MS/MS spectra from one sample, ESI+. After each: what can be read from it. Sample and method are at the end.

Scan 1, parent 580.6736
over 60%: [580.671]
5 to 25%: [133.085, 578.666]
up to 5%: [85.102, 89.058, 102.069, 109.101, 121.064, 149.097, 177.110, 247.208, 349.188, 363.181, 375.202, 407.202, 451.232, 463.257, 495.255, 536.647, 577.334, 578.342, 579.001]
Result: Low-mass fragments fit 149.097 C10H13O+, 85.102 C6H13+. Formula: undetermined. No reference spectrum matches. RT 444 s.

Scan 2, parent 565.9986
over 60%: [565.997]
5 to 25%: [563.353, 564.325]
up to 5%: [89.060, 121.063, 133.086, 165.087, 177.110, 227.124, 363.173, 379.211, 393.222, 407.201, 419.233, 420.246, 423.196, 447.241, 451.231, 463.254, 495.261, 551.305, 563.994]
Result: Low-mass fragments fit 89.060 C4H9O2+. Formula: undetermined. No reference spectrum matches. RT 445 s.

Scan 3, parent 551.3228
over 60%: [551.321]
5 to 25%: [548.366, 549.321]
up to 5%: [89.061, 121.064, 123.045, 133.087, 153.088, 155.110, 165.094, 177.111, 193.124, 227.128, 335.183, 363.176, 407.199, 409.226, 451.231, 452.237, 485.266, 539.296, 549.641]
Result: Low-mass fragments fit 123.045 C7H7O2+, 89.061 C4H9O2+. Formula: undetermined. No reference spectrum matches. RT 446 s.

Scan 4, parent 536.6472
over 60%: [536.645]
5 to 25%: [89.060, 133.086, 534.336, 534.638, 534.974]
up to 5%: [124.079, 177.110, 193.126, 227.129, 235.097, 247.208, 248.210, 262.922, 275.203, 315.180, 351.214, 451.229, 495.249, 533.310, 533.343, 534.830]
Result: Likely inorganic or metal-containing ion. This scan alone may not settle the call. RT 446 s.

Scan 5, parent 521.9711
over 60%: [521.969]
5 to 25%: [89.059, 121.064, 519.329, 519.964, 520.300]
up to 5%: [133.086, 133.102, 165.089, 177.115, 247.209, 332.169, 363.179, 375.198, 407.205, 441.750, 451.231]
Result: Low-mass fragments fit 133.102 C10H13+, 89.059 C4H9O2+. Formula: undetermined. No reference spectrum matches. RT 447 s.

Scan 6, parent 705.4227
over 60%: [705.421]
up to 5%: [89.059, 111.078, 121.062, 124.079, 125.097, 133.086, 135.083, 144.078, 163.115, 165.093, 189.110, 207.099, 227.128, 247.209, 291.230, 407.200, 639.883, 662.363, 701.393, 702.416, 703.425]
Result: Low-mass fragments fit 125.097 C8H13O+, 89.059 C4H9O2+. Formula: undetermined. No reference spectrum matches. RT 449 s.

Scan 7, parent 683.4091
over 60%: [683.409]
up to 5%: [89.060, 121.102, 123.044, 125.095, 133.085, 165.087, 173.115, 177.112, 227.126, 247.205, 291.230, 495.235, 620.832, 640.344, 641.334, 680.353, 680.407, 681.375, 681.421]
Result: Low-mass fragments fit 121.102 C9H13+, 89.060 C4H9O2+. Formula: undetermined. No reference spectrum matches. RT 449 s.

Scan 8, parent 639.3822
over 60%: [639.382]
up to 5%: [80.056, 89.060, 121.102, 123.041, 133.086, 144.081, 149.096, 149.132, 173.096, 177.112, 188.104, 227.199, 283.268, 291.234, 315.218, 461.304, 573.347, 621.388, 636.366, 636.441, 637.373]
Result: Low-mass fragments fit 144.081 C10H10N+, 121.102 C9H13+, 89.060 C4H9O2+. Formula: undetermined. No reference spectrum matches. RT 450 s.

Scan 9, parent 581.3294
over 60%: [581.331 [C29H50NaO10+ (precursor)]]
5 to 25%: [211.092, 227.127, 393.225, 394.229, 437.213 [C21H34NaO8+], 579.317, 579.354]
up to 5%: [97.101 [C7H13+], 123.040 [C5H8NaO2+], 125.096 [C8H13O+], 127.111 [C8H15O+], 171.102 [C9H15O3+], 181.081, 189.111 [C9H17O4+], 249.108, 301.140 [C16H22NaO4+], 371.241, 372.247, 407.204 [C20H32NaO7+], 438.220 [C21H35NaO8+•], 578.339]
Result: Ion formula probably C29H50NaO10+. RT 456 s.

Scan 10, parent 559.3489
over 60%: [227.128 [C12H19O4+]]
25 to 60%: [125.095 [C8H13O+], 171.101 [C9H15O3+], 371.244 [C20H35O6+], 397.221 [C21H33O7+], 415.235 [C21H35O8+]]
5 to 25%: [83.085 [C6H11+], 97.101 [C7H13+], 127.112 [C8H15O+], 128.114, 143.104, 153.090, 189.113 [C9H17O4+], 190.115, 228.131, 245.140 [C12H21O5+], 369.230 [C20H33O6+], 372.248, 398.224, 416.239, 541.335 [C29H49O9+ (loss of H2O)], 557.336]
Result: Ion formula probably C29H51O10+. RT 456 s.

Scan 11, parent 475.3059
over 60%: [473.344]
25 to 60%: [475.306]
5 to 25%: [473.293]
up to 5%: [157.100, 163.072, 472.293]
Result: Ion formula probably C28H43O6+. Some main peaks are unassigned, so the spectrum may be mixed. RT 461 s.

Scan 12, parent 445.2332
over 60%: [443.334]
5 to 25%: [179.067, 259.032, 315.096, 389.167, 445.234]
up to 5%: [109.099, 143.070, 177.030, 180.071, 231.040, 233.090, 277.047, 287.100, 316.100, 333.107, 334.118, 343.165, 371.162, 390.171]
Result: Ion formula probably C20H39NaO7P+. Some main peaks are unassigned, so the spectrum may be mixed. RT 483 s.

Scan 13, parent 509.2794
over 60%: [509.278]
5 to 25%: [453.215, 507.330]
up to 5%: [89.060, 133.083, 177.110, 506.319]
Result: The ion is C29H43NaO4P+. This ion alone may not settle the call. RT 490 s.

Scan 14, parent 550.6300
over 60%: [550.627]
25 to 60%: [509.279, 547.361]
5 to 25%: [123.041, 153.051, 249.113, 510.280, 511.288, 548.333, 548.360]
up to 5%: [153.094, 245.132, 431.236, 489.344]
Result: Ion formula probably C38H80N+. This scan alone may not settle the call. RT 496 s.

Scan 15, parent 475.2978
over 60%: [251.047 [C12H12O4P+], 307.110 [C16H20O4P+], 363.172 [C20H28O4P+]]
5 to 25%: [153.090, 252.051, 308.115, 364.178, 473.293, 473.351]
Result: C28H44O4P+; most likely C28H43O4P as [M+H]+. No structure assigned. Class: Organic phosphoric acids and derivatives. RT 503 s.
Possible structures for C28H43O4P [M+H]+ (probability): bis(2,4-ditert-butylphenyl) hydrogen phosphate, CC(C)(C)c1ccc(OP(=O)(O)Oc2ccc(C(C)(C)C)cc2C(C)(C)C)c(C(C)(C)C)c1 (30%); bis(2,6-ditert-butylphenyl) hydrogen phosphate, CC(C)(C)c1cccc(C(C)(C)C)c1OP(=O)(O)Oc1c(C(C)(C)C)cccc1C(C)(C)C (7%); CC(C)(C)CC(C)(C)c1ccc(OP(=O)(O)Oc2ccc(C(C)(C)CC(C)(C)C)cc2)cc1 (4%); bis(3,5-ditert-butylphenyl) hydrogen phosphate, CC(C)(C)c1cc(OP(=O)(O)Oc2cc(C(C)(C)C)cc(C(C)(C)C)c2)cc(C(C)(C)C)c1 (3%); something else (56%)

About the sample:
Organism or sample type: Homo sapiens
Mass spectrometer: maXis
Preparation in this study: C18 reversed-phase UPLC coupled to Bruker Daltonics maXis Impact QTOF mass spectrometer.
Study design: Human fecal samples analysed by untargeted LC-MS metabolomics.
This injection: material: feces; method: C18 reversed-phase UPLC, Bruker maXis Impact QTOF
Study: ONR - Human- QTOF
Tags: human, fecal
